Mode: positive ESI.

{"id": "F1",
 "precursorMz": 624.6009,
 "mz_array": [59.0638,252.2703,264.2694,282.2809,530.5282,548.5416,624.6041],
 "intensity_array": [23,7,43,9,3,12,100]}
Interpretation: Likely inorganic or metal-containing ion. A better scan would help confirm this. Elutes at 7.4 min.

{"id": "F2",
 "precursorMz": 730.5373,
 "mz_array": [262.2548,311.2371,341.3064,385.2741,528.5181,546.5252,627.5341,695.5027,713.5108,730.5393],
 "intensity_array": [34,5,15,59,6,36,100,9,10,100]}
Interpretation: Tentative composition C40H77NO8P+. A better scan would help confirm this. Elutes at 6.9 min.

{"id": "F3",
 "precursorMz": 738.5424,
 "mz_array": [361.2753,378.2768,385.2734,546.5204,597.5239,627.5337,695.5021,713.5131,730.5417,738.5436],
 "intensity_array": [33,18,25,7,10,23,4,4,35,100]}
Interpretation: Losses from the precursor: C2H8NO4P to 597.5239. Peaks explained: 627.5337 C41H71O4+, 597.5239 C40H69O3+, 378.2768 C19H41NO4P+, 361.2753 C23H37O3+. Composition C42H77NO7P+; not identified further. Class: Glycerophospholipids. Elutes at 6.9 min.

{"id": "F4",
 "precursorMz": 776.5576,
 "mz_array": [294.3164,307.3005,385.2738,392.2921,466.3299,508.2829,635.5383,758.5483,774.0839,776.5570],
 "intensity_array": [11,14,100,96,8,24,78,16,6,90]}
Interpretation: Losses from the precursor: H2O to 758.5483. A weak lead: PE O-40:7, C45H78NO7P, [M+H]+. Elutes at 7.1 min.

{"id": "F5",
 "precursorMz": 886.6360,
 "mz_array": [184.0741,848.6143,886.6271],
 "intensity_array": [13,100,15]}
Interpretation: C52H89NO8P+; most likely C52H90NO9P as [M+H-H2O]+. No structure assigned. A better scan would help confirm this. Elutes at 6.9 min.

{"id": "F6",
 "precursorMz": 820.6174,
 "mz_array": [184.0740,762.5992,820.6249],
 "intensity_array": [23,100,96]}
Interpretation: Probably PC O-40:6, C48H86NO7P, as [M+H]+. Elutes at 7.0 min.

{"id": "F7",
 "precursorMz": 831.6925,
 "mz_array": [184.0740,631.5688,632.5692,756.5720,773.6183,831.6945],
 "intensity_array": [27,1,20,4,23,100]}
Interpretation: Probably SM 42:1;O3, C47H95N2O7P, as [M+H]+. A better scan would help confirm this. Elutes at 7.4 min.

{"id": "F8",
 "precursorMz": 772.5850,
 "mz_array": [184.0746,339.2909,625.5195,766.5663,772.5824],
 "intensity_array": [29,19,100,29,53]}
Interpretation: Main product ions: 339.2909 C21H39O3+, 184.0746 C5H15NO4P+. C43H83NO8P+; most likely C43H82NO8P as [M+H]+. No structure assigned. Class: Glycerophospholipids. Elutes at 6.4 min.

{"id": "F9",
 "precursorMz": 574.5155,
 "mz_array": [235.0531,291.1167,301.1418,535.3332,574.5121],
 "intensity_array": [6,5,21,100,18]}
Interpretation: Tentative composition C35H69NNaO3+. Another ion of the same compound would help confirm this. Much of the strong signal is not assigned to this ion. Elutes at 7.3 min.

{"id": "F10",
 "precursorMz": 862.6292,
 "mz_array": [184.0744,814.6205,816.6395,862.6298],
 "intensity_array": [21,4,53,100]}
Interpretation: Tentative composition C50H89NO8P+. Elutes at 7.3 min.

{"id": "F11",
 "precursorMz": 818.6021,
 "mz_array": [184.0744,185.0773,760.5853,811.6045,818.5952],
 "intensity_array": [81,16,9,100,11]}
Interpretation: Tentative composition C43H85N3O9P+. Elutes at 6.8 min.

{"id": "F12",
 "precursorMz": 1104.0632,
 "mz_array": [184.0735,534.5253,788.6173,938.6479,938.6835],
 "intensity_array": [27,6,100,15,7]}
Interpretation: Tentative composition C70H139N2O6+. A better scan would help confirm this. Much of the strong signal is not assigned to this ion. Elutes at 7.2 min.

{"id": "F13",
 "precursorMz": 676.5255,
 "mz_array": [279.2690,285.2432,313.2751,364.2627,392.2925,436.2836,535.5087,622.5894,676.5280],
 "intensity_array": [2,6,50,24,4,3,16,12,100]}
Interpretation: Losses from the precursor: C2H8NO4P to 535.5087. Fragments: 535.5087 C35H67O3+, 392.2925 C20H43NO4P+, 313.2751 C19H37O3+, 285.2432 C17H33O3+. A weak lead: PE O-32:1, C37H74NO7P, [M+H]+. Elutes at 7.0 min.

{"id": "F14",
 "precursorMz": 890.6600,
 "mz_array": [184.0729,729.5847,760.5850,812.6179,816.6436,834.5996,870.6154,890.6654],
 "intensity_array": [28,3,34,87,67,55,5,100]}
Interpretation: Losses from the precursor: C4H8 to 834.5996, C6H6 to 812.6179. C52H93NO8P+; most likely C52H92NO8P as [M+H]+. No structure assigned. A better scan would help confirm this. Elutes at 7.0 min.

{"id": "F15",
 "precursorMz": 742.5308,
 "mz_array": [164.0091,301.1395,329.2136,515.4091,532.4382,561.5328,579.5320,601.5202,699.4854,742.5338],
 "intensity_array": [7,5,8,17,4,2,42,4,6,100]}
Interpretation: Fragments: 532.4382 C31H59NNaO4+, 329.2136 C21H29O3+, 164.0091 C2H8NNaO4P+. Probably PE 34:0, C39H78NO8P, as [M+Na]+. Elutes at 7.3 min.

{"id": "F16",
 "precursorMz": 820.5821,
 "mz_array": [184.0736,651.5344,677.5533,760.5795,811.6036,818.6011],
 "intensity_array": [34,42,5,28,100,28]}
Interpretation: Tentative composition C47H83NO8P+. Elutes at 6.8 min.

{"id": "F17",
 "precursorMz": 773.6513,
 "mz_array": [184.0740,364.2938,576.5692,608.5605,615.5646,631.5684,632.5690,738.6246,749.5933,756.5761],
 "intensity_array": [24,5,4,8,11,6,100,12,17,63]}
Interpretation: Probably SM 39:1;O2, C44H89N2O6P, as [M+H]+. Elutes at 7.4 min.

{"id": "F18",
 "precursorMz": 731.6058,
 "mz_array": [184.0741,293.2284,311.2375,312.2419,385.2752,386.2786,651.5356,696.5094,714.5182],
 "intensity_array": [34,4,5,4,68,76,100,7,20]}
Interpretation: Tentative composition C41H84N2O6P+. Class: Sphingolipids. Elutes at 6.8 min.

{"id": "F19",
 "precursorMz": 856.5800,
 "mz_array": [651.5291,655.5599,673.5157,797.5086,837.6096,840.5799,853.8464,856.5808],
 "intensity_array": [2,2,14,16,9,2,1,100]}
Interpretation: Losses from the precursor: C3H9N to 797.5086. C48H84NNaO8P+; most likely C48H84NO8P as [M+Na]+. No structure assigned. Class: Glycerophospholipids. Elutes at 6.7 min.

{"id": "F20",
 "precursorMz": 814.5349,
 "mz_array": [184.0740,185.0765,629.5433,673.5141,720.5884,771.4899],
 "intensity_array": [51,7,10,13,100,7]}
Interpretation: Tentative composition C47H77NO8P+. Elutes at 6.9 min.

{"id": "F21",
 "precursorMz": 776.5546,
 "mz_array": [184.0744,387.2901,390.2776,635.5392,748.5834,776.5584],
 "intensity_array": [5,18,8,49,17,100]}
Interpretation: Losses from the precursor: C2H8NO4P to 635.5392. Assigned ions: 390.2776 C20H41NO4P+, 387.2901 C25H39O3+. Composition C45H79NO7P+; not identified further. Elutes at 6.7 min.

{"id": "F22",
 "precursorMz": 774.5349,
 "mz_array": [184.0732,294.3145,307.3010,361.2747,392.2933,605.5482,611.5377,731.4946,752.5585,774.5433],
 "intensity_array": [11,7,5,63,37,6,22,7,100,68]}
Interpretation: Composition C43H78NNaO7P+; not identified further. Class: Glycerophospholipids. Another ion of the same compound would help confirm this. Elutes at 7.3 min.

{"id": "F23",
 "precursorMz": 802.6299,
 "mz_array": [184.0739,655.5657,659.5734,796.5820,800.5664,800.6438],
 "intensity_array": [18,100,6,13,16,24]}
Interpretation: Main product ions: 659.5734 C39H80O5P+, 655.5657 C43H75O4+, 184.0739 C5H15NO4P+. Tentative composition C45H89NO8P+. Elutes at 7.3 min.

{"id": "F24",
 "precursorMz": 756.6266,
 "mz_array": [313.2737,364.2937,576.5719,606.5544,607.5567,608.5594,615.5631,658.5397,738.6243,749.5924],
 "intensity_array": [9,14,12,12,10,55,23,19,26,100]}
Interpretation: Tentative composition C44H87NO6P+. Another ion of the same compound would help confirm this. Elutes at 7.4 min.

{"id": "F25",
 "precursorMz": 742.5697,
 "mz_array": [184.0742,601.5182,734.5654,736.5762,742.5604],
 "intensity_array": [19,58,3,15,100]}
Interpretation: Candidate ion formulas, none certain: C42H81NO7P+ 0.19. Elutes at 6.5 min.

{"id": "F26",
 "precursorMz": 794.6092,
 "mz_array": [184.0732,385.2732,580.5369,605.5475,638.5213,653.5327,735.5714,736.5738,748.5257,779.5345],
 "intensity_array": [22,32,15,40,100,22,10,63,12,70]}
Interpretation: Tentative composition C46H85NO7P+. A better scan would help confirm this. Elutes at 6.5 min.

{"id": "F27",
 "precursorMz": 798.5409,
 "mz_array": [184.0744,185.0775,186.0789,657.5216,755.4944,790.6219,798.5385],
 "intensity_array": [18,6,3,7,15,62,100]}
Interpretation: Composition C45H78NNaO7P+; not identified further. Another ion of the same compound would help confirm this. Elutes at 7.1 min.

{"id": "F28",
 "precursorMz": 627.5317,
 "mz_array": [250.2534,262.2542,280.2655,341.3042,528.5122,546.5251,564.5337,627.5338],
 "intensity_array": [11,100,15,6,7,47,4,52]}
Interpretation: Candidate ion formulas, none certain: C36H71N2O6+ 0.23. Elutes at 6.9 min.

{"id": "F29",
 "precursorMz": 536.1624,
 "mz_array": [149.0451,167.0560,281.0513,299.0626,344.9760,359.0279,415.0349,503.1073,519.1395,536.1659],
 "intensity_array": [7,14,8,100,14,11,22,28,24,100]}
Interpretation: Likely siloxane background ion. Elutes at 6.9 min.

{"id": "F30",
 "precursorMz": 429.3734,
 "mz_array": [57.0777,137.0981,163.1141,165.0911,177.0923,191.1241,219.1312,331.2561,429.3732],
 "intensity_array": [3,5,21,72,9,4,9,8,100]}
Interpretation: Tentative composition C29H49O2+. The call may need more than this one scan. Elutes at 7.0 min.
Chance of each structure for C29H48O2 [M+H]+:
  CCC(CCC(C)C1CCC2C3C(=O)C=C4CC(O)CCC4(C)C3CCC12C)C(C)C, p=0.22
  Stigmastane-3,6-dione, CCC(CCC(C)C1CCC2C3CC(=O)C4CC(=O)CCC4(C)C3CCC12C)C(C)C, p=0.03
  CCC(CCC(C)C1CCC2C3C(C=O)=C4CC(O)CCC4(C)C3CCC12C)C(C)C, p=0.03
  not listed, p=0.72

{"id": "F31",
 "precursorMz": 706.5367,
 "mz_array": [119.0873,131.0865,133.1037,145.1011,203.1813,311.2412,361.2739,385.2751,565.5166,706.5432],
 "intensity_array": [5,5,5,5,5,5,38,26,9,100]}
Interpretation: Tentative composition C38H77NO8P+. A better scan would help confirm this. Elutes at 7.0 min.

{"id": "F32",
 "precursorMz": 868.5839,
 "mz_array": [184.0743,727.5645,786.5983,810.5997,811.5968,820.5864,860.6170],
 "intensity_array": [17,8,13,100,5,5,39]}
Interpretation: Tentative composition C51H83NO8P+. Elutes at 6.8 min.

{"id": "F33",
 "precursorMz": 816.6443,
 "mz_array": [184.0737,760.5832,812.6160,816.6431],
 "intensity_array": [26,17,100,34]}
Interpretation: Losses from the precursor: C4H8 to 760.5832. Tentative composition C46H91NO8P+. Much of the strong signal is not assigned to this ion. Elutes at 7.0 min.

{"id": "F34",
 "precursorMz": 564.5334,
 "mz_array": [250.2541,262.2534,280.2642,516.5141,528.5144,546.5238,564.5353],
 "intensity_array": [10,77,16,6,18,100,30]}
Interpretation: Losses from the precursor: H2O to 546.5238, 2 H2O to 528.5144. Peaks explained: 546.5238 C36H68NO2+, 528.5144 C36H66NO+, 262.2534 C18H32N+. A weak lead: Cer 36:2;O2, C36H69NO3, [M+H]+. Elutes at 6.9 min.

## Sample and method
Species: Mus musculus
Sample metadata: material: retinal tissue; sex: female; time: 1 year old; method: QTOF positive mode; genotype: ABCA1/ABCG1 double knockout, macrophage specific (LysM Cre)
Title: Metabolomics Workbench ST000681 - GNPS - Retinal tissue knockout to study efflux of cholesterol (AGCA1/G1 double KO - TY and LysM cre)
